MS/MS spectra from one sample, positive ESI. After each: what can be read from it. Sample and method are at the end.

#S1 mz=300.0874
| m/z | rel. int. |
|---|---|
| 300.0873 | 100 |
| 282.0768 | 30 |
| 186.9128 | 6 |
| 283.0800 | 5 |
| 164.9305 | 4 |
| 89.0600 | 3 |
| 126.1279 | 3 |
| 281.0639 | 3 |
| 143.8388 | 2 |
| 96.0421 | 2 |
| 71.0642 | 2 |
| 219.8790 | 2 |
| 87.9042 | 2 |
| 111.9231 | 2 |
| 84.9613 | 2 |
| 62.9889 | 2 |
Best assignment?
Ion formula probably C16H14NO5+. This scan alone may not settle the call. Observed at 3.2 min.
Peak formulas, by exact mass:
- 300.0873 precursor
- 282.0768 C16H12NO4+ (loss of H2O)

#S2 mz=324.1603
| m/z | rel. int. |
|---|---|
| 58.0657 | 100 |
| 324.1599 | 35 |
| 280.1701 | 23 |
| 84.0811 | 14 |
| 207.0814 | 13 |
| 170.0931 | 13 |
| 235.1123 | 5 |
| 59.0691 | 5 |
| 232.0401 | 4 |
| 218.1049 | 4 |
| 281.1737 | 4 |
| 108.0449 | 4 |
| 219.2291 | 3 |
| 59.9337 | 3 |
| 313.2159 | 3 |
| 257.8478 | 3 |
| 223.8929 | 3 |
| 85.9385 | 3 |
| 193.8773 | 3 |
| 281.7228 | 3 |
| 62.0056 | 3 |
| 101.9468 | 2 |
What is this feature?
Neutral losses: CO2 to 280.1701. Candidate ion formulas, none certain: C20H22NO3+ (score 0.89, explains 49%). Top candidate: [M+H]+ of C20H21NO3. Assuming C20H22NO3+: fragment formulas: 280.1701 C19H22NO+, 235.1123 C17H15O+, 207.0814 C15H11O+, 84.0811 C5H10N+, 58.0657 C3H8N+. Observed at 3.0 min.

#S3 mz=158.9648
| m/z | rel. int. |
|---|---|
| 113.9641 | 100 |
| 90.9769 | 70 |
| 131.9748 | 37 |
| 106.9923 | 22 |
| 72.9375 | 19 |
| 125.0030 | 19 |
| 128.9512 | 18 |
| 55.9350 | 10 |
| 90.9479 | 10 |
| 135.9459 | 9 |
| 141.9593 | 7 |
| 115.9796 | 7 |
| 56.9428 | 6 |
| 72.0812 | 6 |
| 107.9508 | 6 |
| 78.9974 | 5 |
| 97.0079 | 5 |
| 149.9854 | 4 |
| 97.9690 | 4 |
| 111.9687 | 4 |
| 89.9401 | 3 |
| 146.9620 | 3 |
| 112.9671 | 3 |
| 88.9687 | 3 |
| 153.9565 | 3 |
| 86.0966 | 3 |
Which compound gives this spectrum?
Likely inorganic or metal-containing ion. Observed at 3.7 min.

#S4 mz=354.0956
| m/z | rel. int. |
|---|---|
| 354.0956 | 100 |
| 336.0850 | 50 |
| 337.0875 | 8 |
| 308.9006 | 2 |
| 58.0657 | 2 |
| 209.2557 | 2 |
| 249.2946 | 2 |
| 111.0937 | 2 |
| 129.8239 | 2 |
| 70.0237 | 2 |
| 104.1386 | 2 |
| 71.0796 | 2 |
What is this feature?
Likely formula C17H17NO6 ([M+Na]+, ion C17H17NNaO6+). This ion alone may not settle the call. Observed at 3.0 min.
Peak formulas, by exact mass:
- 354.0956 precursor
- 336.0850 C17H15NNaO5+ (loss of H2O)
- 58.0657 C3H8N+

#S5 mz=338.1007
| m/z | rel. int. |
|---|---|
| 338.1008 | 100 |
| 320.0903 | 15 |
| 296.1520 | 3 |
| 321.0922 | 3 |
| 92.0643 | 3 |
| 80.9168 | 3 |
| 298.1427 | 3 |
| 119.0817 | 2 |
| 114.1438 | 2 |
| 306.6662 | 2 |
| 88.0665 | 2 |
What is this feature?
The ion is C17H17NNaO5+. This ion alone may not settle the call. Observed at 3.5 min.

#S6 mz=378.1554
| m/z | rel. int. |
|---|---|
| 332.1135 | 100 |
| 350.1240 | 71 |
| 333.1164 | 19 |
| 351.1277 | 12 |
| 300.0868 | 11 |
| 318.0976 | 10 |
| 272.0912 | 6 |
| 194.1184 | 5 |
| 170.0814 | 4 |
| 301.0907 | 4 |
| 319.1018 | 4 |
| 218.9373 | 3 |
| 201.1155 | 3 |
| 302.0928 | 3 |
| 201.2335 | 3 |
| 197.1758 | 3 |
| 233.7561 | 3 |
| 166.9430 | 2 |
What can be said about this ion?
Ion formula probably C19H24NO7+. Observed at 3.0 min.
Peak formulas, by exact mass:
- 350.1240 C17H20NO7+ (loss of C2H4)
- 332.1135 C17H18NO6+ (loss of C2H6O)
- 318.0976 C16H16NO6+ (loss of C3H8O)
- 300.0868 C16H14NO5+ (loss of C3H10O2)
- 194.1184 C11H16NO2+
- 170.0814 C8H12NO3+

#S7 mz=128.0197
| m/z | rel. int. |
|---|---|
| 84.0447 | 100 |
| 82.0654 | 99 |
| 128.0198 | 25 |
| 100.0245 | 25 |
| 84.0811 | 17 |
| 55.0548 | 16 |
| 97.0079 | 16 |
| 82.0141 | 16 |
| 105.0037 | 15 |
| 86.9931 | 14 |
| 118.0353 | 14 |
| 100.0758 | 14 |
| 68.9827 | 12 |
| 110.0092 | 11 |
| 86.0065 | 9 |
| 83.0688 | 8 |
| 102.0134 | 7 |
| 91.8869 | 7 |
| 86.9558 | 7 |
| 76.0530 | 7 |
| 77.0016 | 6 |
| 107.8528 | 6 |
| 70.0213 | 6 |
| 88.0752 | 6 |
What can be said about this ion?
Neutral losses: H2O to 110.0092, CO to 100.0245, CH2O2 to 82.0141. Observed at 3.6 min.

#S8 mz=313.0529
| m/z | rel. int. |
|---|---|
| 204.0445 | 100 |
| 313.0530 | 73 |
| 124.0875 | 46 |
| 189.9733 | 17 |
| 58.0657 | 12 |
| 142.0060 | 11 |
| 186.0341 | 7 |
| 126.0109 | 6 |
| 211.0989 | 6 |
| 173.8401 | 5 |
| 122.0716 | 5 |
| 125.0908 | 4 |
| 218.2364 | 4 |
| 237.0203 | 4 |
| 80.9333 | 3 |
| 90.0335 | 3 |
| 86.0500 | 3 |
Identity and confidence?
The ion is C12H14ClN4O2S+. Observed at 3.2 min.

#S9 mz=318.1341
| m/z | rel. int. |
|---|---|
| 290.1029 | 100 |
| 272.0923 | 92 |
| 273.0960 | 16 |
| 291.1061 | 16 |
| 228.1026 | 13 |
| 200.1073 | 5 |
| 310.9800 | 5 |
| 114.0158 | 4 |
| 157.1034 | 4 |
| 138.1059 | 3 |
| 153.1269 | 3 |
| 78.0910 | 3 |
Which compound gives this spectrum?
Likely formula C17H19NO5 ([M+H]+, ion C17H20NO5+). Observed at 3.7 min.
Peak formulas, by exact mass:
- 290.1029 C15H16NO5+ (loss of C2H4)
- 272.0923 C15H14NO4+ (loss of C2H6O)
- 228.1026 C14H14NO2+ (loss of C3H6O3)
- 200.1073 C13H14NO+

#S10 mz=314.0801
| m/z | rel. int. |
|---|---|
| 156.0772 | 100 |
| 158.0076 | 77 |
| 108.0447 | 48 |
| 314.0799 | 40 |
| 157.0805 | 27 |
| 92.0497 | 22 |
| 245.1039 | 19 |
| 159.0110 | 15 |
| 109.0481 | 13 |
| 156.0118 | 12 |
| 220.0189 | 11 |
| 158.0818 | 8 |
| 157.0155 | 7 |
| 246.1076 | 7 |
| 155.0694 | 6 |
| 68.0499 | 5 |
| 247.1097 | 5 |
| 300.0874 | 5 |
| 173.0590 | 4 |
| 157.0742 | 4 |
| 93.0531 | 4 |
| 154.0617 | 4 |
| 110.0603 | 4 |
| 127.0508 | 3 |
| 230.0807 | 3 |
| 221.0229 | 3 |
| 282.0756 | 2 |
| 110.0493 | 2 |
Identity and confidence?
Low-mass fragments fit 156.0772 C6H10N3O2+, 108.0447 C6H6NO+, 92.0497 C6H6N+, 68.0499 C4H6N+. Observed at 3.4 min.

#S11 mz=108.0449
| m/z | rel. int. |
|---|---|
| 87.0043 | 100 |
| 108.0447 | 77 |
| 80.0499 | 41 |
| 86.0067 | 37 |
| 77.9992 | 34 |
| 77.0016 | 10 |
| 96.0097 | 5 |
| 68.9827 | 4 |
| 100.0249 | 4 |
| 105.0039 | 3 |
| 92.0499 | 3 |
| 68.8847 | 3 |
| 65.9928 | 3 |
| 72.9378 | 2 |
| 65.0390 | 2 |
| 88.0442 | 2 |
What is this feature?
Ion formula probably C6H6NO+. Possibly formed in the source. Some main peaks are unassigned, so the spectrum may be mixed. Observed at 2.8 min.

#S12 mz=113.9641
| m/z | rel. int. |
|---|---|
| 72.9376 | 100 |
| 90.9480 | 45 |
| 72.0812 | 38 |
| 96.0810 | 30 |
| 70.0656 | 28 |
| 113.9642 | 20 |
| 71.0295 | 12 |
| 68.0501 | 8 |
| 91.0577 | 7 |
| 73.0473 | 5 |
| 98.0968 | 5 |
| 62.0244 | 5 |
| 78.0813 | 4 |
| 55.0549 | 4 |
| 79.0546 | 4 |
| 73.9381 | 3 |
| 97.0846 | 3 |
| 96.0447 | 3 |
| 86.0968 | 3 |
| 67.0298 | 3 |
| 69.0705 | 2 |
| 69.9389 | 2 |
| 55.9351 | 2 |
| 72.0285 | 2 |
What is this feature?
Reads as iron adduct ion (FeC2H4NO+). Observed at 2.9 min.

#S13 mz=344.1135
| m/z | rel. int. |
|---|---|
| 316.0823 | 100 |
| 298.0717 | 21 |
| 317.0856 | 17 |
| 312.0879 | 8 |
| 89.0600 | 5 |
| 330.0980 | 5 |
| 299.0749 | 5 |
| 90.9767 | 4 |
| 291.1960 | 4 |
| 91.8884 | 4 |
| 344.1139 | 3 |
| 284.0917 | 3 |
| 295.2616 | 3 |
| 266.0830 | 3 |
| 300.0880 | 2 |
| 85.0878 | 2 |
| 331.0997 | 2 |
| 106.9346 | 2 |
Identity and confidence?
Likely formula C18H17NO6 ([M+H]+, ion C18H18NO6+). Observed at 3.5 min.
Peak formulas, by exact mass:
- 344.1139 precursor
- 330.0980 C17H16NO6+ (loss of CH2)
- 316.0823 C16H14NO6+ (loss of C2H4)
- 312.0879 C17H14NO5+ (loss of CH4O)
- 298.0717 C16H12NO5+ (loss of C2H6O)
- 89.0600 C4H9O2+

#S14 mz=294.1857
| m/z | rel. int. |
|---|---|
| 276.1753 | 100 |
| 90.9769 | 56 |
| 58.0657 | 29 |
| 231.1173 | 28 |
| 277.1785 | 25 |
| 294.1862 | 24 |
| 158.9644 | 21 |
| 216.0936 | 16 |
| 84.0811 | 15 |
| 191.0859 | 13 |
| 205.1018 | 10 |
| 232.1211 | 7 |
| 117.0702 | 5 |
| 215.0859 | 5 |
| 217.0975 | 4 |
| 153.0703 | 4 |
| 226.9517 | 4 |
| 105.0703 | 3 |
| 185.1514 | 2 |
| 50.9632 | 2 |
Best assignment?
[M+H]+ of C20H23NO, probably E-10-Hydroxyamitriptyline, CN(C)CCC=C1c2ccccc2CC(O)c2ccccc21. Likely class: Dibenzocycloheptenes. Observed at 3.0 min.
Peak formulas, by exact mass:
- 294.1862 precursor
- 276.1753 C20H22N+ (loss of H2O)
- 231.1173 C18H15+ (loss of C2H9NO)
- 216.0936 C17H12+•
- 205.1018 C16H13+ (loss of C4H11NO)
- 191.0859 C15H11+
- 117.0702 C9H9+
- 84.0811 C5H10N+
- 58.0657 C3H8N+ dimethyliminium
Structure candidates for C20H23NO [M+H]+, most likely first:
- 71% E-10-Hydroxyamitriptyline, CN(C)CCC=C1c2ccccc2CC(O)c2ccccc21
- 5% CN(C)CCCC1(O)c2ccccc2C=Cc2ccccc21
- 24% other

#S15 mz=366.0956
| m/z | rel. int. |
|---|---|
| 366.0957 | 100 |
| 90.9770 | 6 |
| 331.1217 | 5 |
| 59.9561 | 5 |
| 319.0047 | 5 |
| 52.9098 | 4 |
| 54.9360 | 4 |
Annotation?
Ion formula probably C18H17NNaO6+. This ion alone may not settle the call. Observed at 3.4 min.

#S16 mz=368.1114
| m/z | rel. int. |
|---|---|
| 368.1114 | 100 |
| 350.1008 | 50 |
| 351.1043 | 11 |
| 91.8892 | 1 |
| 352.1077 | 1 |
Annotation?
Likely formula C18H19NO6 ([M+Na]+, ion C18H19NNaO6+). This ion alone may not settle the call. Observed at 3.3 min.
Peak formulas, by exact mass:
- 368.1114 precursor
- 350.1008 C18H17NNaO5+ (loss of H2O)

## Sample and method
Mass spectrometer: Q Exactive
Method: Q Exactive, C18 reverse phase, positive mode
Run type: pooled QC
Study: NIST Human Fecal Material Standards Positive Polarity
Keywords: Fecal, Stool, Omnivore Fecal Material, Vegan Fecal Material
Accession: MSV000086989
